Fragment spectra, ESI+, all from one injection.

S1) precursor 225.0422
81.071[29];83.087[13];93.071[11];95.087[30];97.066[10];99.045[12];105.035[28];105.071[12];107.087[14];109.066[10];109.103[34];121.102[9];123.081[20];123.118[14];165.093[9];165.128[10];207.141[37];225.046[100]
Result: No confident formula. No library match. Observed at 0.3 min.

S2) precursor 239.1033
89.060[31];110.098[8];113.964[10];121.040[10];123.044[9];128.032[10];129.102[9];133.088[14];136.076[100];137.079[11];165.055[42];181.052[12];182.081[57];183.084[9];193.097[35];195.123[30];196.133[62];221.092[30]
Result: Precursor loses H2O to 221.092, CH2O2 to 193.097. By mass alone: 136.076 C8H10NO+, 129.102 C6H13N2O+, 123.044 C7H7O2+, 89.060 C4H9O2+. No confident formula. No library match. Observed at 0.6 min.

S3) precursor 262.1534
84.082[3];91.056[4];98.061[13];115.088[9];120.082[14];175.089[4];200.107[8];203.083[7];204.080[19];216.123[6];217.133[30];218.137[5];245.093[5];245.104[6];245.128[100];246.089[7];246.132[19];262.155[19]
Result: Precursor loses NH3 to 245.128, CH3NO to 217.133. By mass alone: 98.061 C5H8NO+. No confident formula. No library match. Observed at 0.6 min.

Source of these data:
Sample origin: Homo sapiens
Acquired on: Q Exactive
Preparation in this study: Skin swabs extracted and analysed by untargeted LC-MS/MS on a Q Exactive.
Material: skin swab
Data set: MS Person Group 2
MassIVE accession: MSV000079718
